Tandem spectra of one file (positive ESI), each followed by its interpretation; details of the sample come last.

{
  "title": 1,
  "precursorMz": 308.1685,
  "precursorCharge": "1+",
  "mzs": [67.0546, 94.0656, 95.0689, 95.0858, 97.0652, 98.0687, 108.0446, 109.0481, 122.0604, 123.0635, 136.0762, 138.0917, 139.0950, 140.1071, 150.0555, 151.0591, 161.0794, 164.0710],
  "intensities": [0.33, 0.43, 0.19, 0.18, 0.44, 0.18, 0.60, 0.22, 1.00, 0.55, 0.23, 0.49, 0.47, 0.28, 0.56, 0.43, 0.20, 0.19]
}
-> Tentative formulas, best first: C17H26NO2S+ (63% of fragment height). RT = 7.7 min Energy setting: 40.

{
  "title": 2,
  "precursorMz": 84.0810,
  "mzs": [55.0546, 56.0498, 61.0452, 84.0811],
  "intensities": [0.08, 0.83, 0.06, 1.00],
  "ann": ["C4H7+ loss of CH3N", "C3H6N+ loss of C2H4", "", "C5H10N+ (precursor)"]
}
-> Ion C5H10N+, likely [M+H]+ of C5H9N; structure open. Confidence 0.75. RT = 5.9 min Energy setting: 40.
Candidates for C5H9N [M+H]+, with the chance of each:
- Pentanenitrile, CCCCC#N 8%
- 2-Methylbutyronitrile, CCC(C)C#N 6%
- other 86%

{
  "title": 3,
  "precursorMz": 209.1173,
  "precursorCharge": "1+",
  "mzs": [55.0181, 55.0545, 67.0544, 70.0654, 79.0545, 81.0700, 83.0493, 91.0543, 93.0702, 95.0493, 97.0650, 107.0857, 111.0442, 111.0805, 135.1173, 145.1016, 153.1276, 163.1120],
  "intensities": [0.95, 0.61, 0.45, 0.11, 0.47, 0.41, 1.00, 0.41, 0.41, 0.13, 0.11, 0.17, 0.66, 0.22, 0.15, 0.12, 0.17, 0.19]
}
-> Losses from the precursor: CH2O2 to 163.1120, CH2O2 + H2O to 145.1016, C2H2O3 to 135.1173. RT = 7.6 min Energy setting: 40.

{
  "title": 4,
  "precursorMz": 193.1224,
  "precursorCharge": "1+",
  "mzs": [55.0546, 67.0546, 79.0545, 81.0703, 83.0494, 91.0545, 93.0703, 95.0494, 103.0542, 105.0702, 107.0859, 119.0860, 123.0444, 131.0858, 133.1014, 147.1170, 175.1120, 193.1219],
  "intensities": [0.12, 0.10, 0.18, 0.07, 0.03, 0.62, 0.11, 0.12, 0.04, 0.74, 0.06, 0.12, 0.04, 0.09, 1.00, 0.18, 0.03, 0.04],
  "ann": ["C4H7+", "C5H7+", "C6H7+", "C6H9+", "", "C7H7+", "C7H9+", "C6H7O+ loss of C6H10O", "", "C8H9+ loss of C4H8O2", "C8H11+ loss of C4H6O2", "C9H11+ loss of C3H6O2", "C7H7O2+ loss of C5H10", "C10H11+ loss of C2H6O2", "C10H13+ loss of C2H4O2", "C11H15+ loss of CH2O2", "", "C12H17O2+ (precursor)"]
}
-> Likely Jasmonic acid, CCC=CCC1C(=O)CCC1CC(=O)O or a close isomer (C12H18O3, [M+H-H2O]+). Confidence 0.77. RT = 5.6 min Energy setting: 40.
Candidates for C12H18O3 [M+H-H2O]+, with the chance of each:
- Jasmonic acid, CCC=CCC1C(=O)CCC1CC(=O)O 44%
- other 56%

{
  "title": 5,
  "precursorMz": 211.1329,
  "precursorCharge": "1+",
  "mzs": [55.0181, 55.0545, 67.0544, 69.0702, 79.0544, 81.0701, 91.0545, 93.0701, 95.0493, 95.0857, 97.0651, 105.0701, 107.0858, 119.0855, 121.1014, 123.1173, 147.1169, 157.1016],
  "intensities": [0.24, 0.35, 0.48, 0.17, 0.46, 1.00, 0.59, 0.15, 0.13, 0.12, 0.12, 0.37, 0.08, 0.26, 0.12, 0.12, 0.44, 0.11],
  "ann": ["C3H3O+", "C4H7+", "C5H7+", "C5H9+", "C6H7+", "C6H9+", "C7H7+", "C7H9+", "C6H7O+", "C7H11+", "C6H9O+", "C8H9+", "C8H11+", "C9H11+ loss of C3H8O3", "C9H13+ loss of C3H6O3", "C9H15+ loss of C3H4O3", "C11H15+ loss of CH2O2 + H2O", "C12H13+ loss of 3 H2O"]
}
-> Likely the lipid FA 12:2;O2 (C12H20O4, [M+H-H2O]+). This ion alone may not settle the call. Confidence 0.73. RT = 7.1 min Energy setting: 40.

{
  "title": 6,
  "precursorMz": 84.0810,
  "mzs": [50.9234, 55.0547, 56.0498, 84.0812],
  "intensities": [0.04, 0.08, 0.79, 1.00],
  "ann": ["", "C4H7+ loss of CH3N", "C3H6N+ loss of C2H4", "C5H10N+ (precursor)"]
}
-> Ion C5H10N+, likely [M+H]+ of C5H9N; structure open. Confidence 0.75. RT = 6.4 min Energy setting: 40.
Candidates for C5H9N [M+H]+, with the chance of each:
- Pentanenitrile, CCCCC#N 8%
- 2-Methylbutyronitrile, CCC(C)C#N 6%
- other 86%

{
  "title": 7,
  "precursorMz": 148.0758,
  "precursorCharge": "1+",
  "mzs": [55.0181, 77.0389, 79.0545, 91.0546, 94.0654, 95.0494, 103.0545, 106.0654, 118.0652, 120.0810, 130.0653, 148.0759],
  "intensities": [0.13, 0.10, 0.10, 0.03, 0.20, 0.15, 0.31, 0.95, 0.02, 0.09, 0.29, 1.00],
  "ann": ["C3H3O+ loss of C6H7N", "C6H5+ phenyl", "C6H7+ loss of C3H3NO", "", "C6H8N+ loss of C3H2O", "C6H7O+ loss of C3H3N", "C8H7+ loss of CH3NO", "C7H8N+ loss of C2H2O", "", "C8H10N+ loss of CO", "C9H8N+ loss of H2O", "C9H10NO+ (precursor)"]
}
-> Likely O=C1CCc2ccccc2N1 (C9H9NO, [M+H]+). Class: Quinolines and derivatives. Confidence 0.82. RT = 6.5 min Energy setting: 40.
Candidates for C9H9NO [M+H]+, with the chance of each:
- O=C1CCc2ccccc2N1 82%
- other 18%

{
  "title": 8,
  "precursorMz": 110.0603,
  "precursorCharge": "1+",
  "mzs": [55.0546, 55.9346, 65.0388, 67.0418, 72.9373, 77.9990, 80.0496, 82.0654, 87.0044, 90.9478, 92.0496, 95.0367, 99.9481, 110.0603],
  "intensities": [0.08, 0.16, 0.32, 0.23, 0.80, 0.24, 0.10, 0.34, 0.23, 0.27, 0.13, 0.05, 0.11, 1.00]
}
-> Ion formula probably C6H8NO+. RT = 6.0 min Energy setting: 40.

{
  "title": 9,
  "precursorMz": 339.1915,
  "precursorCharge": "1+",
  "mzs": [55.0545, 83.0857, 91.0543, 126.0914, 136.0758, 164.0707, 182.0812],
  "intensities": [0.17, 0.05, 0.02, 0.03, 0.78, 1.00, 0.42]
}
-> Tentative formulas, best first: C17H27N2O5+ (100% of fragment height). Top candidate: [M+H]+ of C17H26N2O5. Assuming C17H27N2O5+: assigned ions: 182.0812 C9H12NO3+, 164.0707 C9H10NO2+, 136.0758 C8H10NO+, 83.0857 C6H11+, 55.0545 C4H7+. RT = 7.3 min Energy setting: 40.

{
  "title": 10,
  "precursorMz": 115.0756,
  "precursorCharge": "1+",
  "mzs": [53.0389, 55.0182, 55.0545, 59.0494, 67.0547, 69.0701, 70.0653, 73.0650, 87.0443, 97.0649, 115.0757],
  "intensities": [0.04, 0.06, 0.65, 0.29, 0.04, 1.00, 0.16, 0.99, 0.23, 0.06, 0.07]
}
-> Losses from the precursor: C2H4 to 87.0443, C2H2O to 73.0650, CH2O2 to 69.0701, C2H4O2 to 55.0545. RT = 6.1 min Energy setting: 40.

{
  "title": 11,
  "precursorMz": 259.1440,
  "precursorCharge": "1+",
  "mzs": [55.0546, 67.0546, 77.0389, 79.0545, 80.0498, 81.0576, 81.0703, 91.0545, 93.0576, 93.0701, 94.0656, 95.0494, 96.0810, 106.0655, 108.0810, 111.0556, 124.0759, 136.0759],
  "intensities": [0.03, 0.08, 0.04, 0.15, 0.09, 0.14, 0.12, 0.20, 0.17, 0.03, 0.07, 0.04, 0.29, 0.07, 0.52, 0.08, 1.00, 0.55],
  "ann": ["", "C5H7+", "C6H5+", "C6H7+", "C5H6N+", "", "C6H9+", "C7H7+", "C6H7N+•", "", "C6H8N+", "", "C6H10N+", "C7H8N+", "C7H10N+", "C5H7N2O+", "C7H10NO+", "C8H10NO+"]
}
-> Ion formula probably C15H19N2O2+. Confidence 0.66. RT = 7.5 min Energy setting: 40.

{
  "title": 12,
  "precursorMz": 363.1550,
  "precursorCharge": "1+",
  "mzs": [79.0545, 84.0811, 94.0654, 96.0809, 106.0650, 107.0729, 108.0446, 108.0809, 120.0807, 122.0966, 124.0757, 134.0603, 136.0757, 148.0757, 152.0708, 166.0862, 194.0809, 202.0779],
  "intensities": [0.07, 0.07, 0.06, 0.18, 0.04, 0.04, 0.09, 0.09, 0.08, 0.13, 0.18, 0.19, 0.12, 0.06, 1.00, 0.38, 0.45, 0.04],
  "ann": ["C6H7+", "C5H10N+", "C6H8N+", "C6H10N+", "C7H8N+", "", "C6H6NO+", "C7H10N+", "C8H10N+", "C8H12N+", "C7H10NO+", "C8H8NO+", "C8H10NO+", "C9H10NO+", "C8H10NO2+", "C9H12NO2+", "C10H12NO3+", ""]
}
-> Ion C18H23N2O6+, likely [M+H]+ of C18H22N2O6; structure open. Confidence 0.78. RT = 5.6 min Energy setting: 40.

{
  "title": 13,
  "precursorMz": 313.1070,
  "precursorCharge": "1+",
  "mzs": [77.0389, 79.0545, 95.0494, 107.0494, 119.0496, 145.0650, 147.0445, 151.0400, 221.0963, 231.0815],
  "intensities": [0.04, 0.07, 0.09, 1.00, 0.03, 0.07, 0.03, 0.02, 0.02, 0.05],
  "ann": ["", "C6H7+", "C6H7O+", "C7H7O+", "", "C10H9O+", "", "", "", "C17H11O+ loss of CH6O4"]
}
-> Ion C18H17O5+, likely [M+H]+ of C18H16O5; structure open. Confidence 0.73. RT = 7.5 min Energy setting: 40.

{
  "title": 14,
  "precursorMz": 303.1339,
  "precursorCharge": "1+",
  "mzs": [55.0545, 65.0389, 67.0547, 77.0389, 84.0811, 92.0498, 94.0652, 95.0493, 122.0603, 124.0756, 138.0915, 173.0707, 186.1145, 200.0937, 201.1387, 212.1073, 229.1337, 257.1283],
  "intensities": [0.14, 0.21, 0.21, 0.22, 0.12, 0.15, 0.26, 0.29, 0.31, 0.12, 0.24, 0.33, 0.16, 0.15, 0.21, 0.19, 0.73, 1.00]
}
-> Tentative formulas, best first: C16H19N2O4+ (92% of fragment height). Top candidate: [M+H]+ of C16H18N2O4. Assuming C16H19N2O4+: fragment formulas: 257.1283 C15H17N2O2+, 229.1337 C14H17N2O+, 212.1073 C14H14NO+, 201.1387 C13H17N2+, 173.0707 C10H9N2O+, 138.0915 C8H12NO+, 124.0756 C7H10NO+, 122.0603 C7H8NO+, 95.0493 C6H7O+, 94.0652 C6H8N+, 92.0498 C6H6N+, 84.0811 C5H10N+, 77.0389 C6H5+, 67.0547 C5H7+, 65.0389 C5H5+, 55.0545 C4H7+. Losses from the precursor: CH2O2 to 257.1283, C2H2O3 to 229.1337. RT = 7.1 min Energy setting: 40.

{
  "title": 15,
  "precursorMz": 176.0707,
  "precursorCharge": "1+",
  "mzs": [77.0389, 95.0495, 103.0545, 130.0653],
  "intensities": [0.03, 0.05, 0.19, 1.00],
  "ann": ["", "C6H7O+ loss of C4H3NO", "C8H7+ loss of C2H3NO2", "C9H8N+ loss of CH2O2"]
}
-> Tentatively Indole-3-acetic acid, O=C(O)Cc1c[nH]c2ccccc12 (C10H9NO2, [M+H]+). Class: Indoles and derivatives. Confidence 0.70. RT = 6.8 min Energy setting: 40.
Candidates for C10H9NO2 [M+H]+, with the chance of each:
- Indole-3-acetic acid, O=C(O)Cc1c[nH]c2ccccc12 70%
- other 30%

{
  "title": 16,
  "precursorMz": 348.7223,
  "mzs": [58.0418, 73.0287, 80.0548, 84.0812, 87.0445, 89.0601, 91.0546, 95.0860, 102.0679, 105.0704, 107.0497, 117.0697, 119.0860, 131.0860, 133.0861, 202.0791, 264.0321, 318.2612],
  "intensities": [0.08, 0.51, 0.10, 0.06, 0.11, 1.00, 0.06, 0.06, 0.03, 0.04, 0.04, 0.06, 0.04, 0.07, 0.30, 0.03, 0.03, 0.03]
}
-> Reads as multiply charged ion. This ion alone may not settle the call. Confidence 0.90. RT = 6.9 min Energy setting: 40.

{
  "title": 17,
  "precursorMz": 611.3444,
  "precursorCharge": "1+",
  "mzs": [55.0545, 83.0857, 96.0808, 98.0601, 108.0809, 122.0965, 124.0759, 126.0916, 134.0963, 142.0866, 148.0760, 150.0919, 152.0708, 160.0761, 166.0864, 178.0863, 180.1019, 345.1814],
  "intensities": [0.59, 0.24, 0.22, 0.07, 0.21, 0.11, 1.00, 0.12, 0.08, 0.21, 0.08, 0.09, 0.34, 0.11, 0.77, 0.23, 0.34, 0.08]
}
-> Tentative formulas, best first: C33H47N4O7+ (100% of fragment height). RT = 7.2 min Energy setting: 40.

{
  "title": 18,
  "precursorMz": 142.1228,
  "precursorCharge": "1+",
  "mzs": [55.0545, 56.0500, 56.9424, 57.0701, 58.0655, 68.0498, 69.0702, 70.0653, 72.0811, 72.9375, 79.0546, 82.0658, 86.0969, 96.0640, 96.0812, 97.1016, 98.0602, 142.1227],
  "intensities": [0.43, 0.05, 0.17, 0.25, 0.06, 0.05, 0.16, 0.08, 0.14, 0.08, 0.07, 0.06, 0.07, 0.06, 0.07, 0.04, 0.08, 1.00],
  "ann": ["C4H7+ loss of C4H9NO", "C3H6N+ loss of C5H10O", "", "C4H9+ loss of C4H7NO", "C3H8N+ loss of C5H8O", "C4H6N+ loss of C4H10O", "C5H9+ loss of C3H7NO", "C4H8N+ loss of C4H8O", "C4H10N+ loss of C4H6O", "", "C6H7+ loss of C2H9NO", "C5H8N+ loss of C3H8O", "C5H12N+ loss of C3H4O", "", "C6H10N+ loss of C2H6O", "C7H13+ loss of CH3NO", "C5H8NO+ loss of C3H8", "C8H16NO+ (precursor)"]
}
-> The ion is C8H16NO+. Confidence 1.00. RT = 7.6 min Energy setting: 40.
Candidates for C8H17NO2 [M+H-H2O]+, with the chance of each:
- 2-aminooctanoic acid, CCCCCCC(N)C(=O)O 30%
- 2-(2-aminoethyl)hexanoic acid, CCCCC(CCN)C(=O)O 9%
- other 61%

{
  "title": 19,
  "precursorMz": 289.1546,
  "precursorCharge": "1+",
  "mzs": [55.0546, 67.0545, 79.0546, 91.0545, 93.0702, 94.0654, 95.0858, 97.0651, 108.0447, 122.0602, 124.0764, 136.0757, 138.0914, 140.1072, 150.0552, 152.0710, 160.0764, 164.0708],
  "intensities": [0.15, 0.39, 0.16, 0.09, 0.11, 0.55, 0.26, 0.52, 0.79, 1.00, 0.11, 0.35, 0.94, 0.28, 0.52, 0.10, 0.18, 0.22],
  "ann": ["C4H7+", "C5H7+", "C6H7+", "C7H7+", "C7H9+", "C6H8N+", "C7H11+", "C6H9O+", "C6H6NO+", "C7H8NO+", "C7H10NO+", "C8H10NO+", "C8H12NO+", "C8H14NO+", "C8H8NO2+", "C8H10NO2+", "C10H10NO+", "C9H10NO2+"]
}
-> Ion formula probably C16H21N2O3+. Confidence 0.52. RT = 7.7 min Energy setting: 40.

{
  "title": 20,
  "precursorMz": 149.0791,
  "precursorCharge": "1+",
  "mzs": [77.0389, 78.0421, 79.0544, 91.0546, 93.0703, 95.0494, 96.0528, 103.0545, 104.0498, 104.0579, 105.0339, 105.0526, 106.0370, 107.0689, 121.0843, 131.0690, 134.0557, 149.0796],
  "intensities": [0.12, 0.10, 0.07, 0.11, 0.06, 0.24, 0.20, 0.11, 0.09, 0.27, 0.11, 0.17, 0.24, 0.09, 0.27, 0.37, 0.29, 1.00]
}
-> The ion is C9H10NO+. What was isolated is the M+1 isotope of that ion. RT = 7.0 min Energy setting: 40.

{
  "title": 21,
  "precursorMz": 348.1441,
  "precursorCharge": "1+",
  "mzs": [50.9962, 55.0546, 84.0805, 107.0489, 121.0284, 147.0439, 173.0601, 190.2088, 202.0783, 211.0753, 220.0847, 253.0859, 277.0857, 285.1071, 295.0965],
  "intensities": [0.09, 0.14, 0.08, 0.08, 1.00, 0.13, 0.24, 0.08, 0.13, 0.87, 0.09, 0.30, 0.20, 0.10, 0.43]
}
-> Tentative formulas, best first: C18H22NO6+ (83% of fragment height). Assuming C18H22NO6+: fragments: 295.0965 C18H15O4+, 277.0857 C18H13O3+, 253.0859 C16H13O3+, 211.0753 C14H11O2+, 173.0601 C11H9O2+, 147.0439 C9H7O2+, 121.0284 C7H5O2+, 107.0489 C7H7O+, 84.0805 C5H10N+, 55.0546 C4H7+. RT = 6.3 min Energy setting: 40.

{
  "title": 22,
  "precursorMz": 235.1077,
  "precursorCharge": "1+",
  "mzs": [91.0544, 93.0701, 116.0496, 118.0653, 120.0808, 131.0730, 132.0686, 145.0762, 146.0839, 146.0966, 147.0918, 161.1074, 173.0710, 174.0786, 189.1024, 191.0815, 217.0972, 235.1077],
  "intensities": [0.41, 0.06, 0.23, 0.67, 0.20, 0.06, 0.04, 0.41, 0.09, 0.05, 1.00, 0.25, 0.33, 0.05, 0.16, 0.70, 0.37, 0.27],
  "ann": ["C7H7+", "C7H9+", "C8H6N+", "C8H8N+", "C8H10N+", "", "", "C9H9N2+ loss of C3H6O3", "", "C10H12N+ loss of C2H3NO3", "C9H11N2+ loss of C3H4O3", "C10H13N2+ loss of C2H2O3", "C10H9N2O+ loss of C2H6O2", "", "C11H13N2O+ loss of CH2O2", "C10H11N2O2+ loss of C2H4O", "C12H13N2O2+ loss of H2O", "C12H15N2O3+ (precursor)"]
}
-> Tentatively 4-(2-hydroxyethyl)-6,7-dimethyl-1H-quinoxaline-2,3-dione, Cc1cc2[nH]c(=O)c(=O)n(CCO)c2cc1C (C12H14N2O3, [M+H]+). Confidence 0.60. RT = 5.9 min Energy setting: 40.
Candidates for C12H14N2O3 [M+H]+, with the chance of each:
- 4-(2-hydroxyethyl)-6,7-dimethyl-1H-quinoxaline-2,3-dione, Cc1cc2[nH]c(=O)c(=O)n(CCO)c2cc1C 60%
- other 40%

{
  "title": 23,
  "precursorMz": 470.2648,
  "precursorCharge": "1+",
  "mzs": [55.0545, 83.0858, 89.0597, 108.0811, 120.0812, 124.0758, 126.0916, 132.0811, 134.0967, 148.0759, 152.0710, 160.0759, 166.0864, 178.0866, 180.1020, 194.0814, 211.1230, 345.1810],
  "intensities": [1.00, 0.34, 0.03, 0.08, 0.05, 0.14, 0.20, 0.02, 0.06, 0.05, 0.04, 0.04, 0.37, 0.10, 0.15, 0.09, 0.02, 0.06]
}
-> Tentative formulas, best first: C26H36N3O5+ (98% of fragment height). RT = 7.7 min Energy setting: 40.

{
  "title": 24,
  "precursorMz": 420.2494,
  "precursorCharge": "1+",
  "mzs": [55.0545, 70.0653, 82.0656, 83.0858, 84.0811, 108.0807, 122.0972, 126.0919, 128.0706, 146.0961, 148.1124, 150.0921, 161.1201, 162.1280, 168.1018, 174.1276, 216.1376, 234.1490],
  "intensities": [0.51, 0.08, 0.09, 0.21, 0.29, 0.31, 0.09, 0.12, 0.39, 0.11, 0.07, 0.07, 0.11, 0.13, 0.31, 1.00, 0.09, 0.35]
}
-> Tentative formulas, best first: C22H34N3O5+ (90% of fragment height). RT = 7.8 min Energy setting: 40.

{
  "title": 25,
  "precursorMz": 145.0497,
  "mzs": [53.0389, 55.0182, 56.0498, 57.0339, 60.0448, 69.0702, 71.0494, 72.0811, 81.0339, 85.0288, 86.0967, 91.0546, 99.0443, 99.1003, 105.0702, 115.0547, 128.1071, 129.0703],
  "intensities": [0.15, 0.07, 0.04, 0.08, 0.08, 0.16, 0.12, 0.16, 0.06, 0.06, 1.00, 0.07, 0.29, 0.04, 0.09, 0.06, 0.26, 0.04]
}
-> No annotation. The spectrum may be mixed. RT = 6.1 min Energy setting: 40.

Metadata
Sample origin: Homo sapiens
MS platform: Thermo Fusion Tribrid Orbitrap
Sample: extract: 80% methanol with 0.1% formic acid; material: feces; chromatography: Reversed phase; BEH C18 column (2.1 × 100 mm, 1.7 µm particle size; ); treatment: defined diet
Dataset: Global profiling for human feces
Repository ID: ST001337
